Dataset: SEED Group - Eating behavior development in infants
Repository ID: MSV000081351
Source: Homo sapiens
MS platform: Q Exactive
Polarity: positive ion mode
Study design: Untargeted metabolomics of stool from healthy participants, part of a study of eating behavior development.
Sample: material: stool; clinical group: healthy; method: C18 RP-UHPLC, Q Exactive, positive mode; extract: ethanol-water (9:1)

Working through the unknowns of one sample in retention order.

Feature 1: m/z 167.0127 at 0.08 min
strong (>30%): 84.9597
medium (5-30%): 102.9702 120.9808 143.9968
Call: Likely calcium adduct ion: CaC5H7N2O2+.

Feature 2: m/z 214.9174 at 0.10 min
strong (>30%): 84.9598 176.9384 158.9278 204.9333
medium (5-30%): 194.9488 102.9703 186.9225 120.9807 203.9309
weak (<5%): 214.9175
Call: Reads as inorganic or metal-containing ion.

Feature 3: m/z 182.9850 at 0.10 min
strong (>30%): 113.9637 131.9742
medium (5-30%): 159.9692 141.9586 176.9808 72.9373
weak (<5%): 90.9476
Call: Reads as inorganic or metal-containing ion.

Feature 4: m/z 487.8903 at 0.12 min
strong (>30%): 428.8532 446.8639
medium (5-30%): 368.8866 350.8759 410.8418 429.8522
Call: Reads as inorganic or metal-containing ion.

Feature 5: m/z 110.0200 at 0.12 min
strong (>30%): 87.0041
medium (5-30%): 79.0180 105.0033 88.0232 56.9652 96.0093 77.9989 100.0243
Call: Likely magnesium adduct ion: MgC2H4N3O+. A better scan would help confirm this.

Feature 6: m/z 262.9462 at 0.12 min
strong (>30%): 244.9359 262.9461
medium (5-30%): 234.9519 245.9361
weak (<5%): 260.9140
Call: Reads as inorganic or metal-containing ion.

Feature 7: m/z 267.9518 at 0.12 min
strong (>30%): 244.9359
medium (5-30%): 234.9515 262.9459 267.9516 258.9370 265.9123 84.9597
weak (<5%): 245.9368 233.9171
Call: Reads as inorganic or metal-containing ion.

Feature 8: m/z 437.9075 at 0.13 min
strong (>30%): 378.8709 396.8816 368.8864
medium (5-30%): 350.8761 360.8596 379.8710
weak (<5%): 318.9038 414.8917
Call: Reads as inorganic or metal-containing ion.

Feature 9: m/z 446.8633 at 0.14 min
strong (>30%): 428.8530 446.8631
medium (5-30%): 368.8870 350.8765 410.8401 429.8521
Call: Reads as inorganic or metal-containing ion.

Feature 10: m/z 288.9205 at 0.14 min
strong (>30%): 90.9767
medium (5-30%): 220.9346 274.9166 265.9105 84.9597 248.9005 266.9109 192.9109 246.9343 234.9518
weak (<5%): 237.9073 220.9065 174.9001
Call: Reads as inorganic or metal-containing ion.

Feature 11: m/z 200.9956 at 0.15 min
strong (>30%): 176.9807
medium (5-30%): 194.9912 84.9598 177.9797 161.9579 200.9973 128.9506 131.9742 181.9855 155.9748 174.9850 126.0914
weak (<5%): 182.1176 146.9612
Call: Reads as inorganic or metal-containing ion.

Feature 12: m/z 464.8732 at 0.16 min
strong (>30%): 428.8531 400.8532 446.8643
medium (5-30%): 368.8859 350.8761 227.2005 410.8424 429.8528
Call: Reads as inorganic or metal-containing ion.

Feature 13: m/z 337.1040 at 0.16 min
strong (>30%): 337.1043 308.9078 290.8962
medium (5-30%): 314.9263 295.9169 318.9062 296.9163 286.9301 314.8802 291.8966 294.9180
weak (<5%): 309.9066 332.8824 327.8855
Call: Composition C18H18NaO5+; not identified further. Another ion of the same compound would help confirm this. Some main peaks are unassigned, so the spectrum may be mixed.

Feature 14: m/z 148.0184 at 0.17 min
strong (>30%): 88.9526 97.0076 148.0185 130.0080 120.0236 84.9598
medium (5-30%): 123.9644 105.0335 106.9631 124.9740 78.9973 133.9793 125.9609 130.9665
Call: Neutral losses: H2O to 130.0080, CO to 120.0236.

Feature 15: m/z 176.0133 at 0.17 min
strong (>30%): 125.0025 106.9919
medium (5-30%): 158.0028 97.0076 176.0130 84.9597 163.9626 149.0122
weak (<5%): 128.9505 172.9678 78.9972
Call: Likely calcium adduct ion: CaC6H6N3O+.

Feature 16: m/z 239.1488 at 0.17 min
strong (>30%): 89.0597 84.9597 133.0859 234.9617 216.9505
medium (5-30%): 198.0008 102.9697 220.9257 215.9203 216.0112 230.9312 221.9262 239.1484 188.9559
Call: [M+H]+ of C10H22O6, probably pentaethylene glycol, OCCOCCOCCOCCOCCO. Class: Organooxygen compounds.
Chance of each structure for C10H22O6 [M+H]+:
  pentaethylene glycol, OCCOCCOCCOCCOCCO: 0.85
  not listed: 0.15

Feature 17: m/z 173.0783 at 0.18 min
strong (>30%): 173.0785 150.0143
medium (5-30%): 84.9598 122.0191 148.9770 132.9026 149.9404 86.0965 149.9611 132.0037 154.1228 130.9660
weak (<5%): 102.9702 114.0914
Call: Unknown.

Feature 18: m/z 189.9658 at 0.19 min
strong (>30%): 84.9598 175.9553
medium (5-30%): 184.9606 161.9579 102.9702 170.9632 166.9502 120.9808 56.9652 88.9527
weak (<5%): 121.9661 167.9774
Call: Reads as inorganic or metal-containing ion.

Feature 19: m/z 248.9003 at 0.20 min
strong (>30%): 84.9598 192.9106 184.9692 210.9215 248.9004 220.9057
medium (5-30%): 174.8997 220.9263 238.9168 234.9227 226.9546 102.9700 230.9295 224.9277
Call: Reads as inorganic or metal-containing ion.

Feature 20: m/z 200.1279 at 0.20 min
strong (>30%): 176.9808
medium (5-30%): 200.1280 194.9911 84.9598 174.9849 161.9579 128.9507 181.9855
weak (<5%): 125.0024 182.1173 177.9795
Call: Composition C10H18NO3+; not identified further. A better scan would help confirm this. Some main peaks are unassigned, so the spectrum may be mixed.

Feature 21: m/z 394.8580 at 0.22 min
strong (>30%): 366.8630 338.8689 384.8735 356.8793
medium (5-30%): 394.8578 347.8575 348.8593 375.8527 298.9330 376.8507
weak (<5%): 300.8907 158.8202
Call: Reads as inorganic or metal-containing ion.

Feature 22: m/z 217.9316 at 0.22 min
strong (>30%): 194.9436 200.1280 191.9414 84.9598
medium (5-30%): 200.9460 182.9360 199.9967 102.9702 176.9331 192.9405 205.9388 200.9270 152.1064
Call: Reads as inorganic or metal-containing ion.

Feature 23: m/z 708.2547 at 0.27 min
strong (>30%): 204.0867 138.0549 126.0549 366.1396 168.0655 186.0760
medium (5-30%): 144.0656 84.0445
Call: [M+H]+ of C26H45NO21; a weak lead is (a-mannosyl)2-b-mannosyl-N-acetylglucosamine, CC(=O)NC1C(O)OC(CO)C(OC2OC(CO)C(O)C(OC3OC(CO)C(O)C(OC4OC(CO)C(O)C(O)C4O)C3O)C2O)C1O or something close to it. Class: Organooxygen compounds.

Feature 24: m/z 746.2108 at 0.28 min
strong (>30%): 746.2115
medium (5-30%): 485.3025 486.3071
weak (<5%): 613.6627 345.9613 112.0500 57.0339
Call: Composition C26H45KNO21+; not identified further. Another ion of the same compound would help confirm this.

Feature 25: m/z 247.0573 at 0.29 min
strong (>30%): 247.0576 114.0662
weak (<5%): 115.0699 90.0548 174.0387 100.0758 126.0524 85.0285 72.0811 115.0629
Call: Tentative composition C6H16O8P+. The call may need more than this one scan.

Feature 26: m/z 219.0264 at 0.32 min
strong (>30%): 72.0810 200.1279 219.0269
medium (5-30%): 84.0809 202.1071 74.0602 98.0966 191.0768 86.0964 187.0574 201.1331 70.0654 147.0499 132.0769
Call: Fragments with one fitting formula: 74.0602 C3H8NO+, 70.0654 C4H8N+.

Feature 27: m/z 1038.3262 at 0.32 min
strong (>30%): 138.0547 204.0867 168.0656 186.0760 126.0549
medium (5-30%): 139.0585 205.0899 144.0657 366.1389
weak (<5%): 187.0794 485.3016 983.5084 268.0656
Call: [M+K]+ of C38H65NO29; a weak lead is CC(=O)NC1C(OC2C(O)C(CO)OC(OC3C(CO)OC(O)C(O)C3OC3OC(C)C(O)C(O)C3O)C2O)OC(CO)C(OC2OC(CO)C(O)C(O)C2OC2OC(C)C(O)C(O)C2O)C1O or something close to it.

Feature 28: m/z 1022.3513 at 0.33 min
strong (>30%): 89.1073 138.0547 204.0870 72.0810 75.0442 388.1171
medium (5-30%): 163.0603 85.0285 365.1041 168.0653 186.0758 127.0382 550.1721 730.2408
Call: Tentative composition C38H65NNaO29+.
Chance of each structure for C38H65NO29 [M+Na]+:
  CC(=O)NC1C(OC2C(O)C(CO)OC(OC3C(CO)OC(O)C(O)C3O)C2O)OC(CO)C(OC2OC(C)C(O)C(OC3OC(CO)C(O)C(O)C3OC3OC(C)C(O)C(O)C3O)C2O)C1O: 0.14
  CC(=O)NC1C(OC2C(O)C(CO)OC(OC3C(C)OC(OC4C(O)C(O)OC(CO)C4O)C(O)C3O)C2O)OC(CO)C(OC2OC(C)C(O)C(OC3OC(CO)C(O)C(O)C3O)C2O)C1O: 0.10
  Lacto-N-difucohexaose, CC(=O)NC1C(OC(C(C=O)OC2OC(CO)C(O)C(O)C2O)C(OC2OC(CO)C(O)C(O)C2OC2OC(C)C(O)C(O)C2O)C(CO)OC2OC(C)C(O)C(O)C2O)OC(CO)C(O)C1O: 0.05
  CC(=O)NC1C(OC2C(O)C(CO)OC(OC3C(COC4OC(C)C(O)C(O)C4O)OC(O)C(O)C3O)C2O)OC(CO)C(O)C1OC1OC(CO)C(O)C(OC2OC(C)C(O)C(O)C2O)C1O: 0.04
  not listed: 0.67

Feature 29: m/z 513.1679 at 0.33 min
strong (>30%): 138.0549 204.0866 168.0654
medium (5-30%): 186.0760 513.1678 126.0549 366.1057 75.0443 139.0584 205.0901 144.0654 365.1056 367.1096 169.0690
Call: Fragments with one fitting formula: 144.0654 C6H10NO3+, 75.0443 C3H7O2+. Tentative formulas, best first: C26H29N2O7S+, score 0.14.
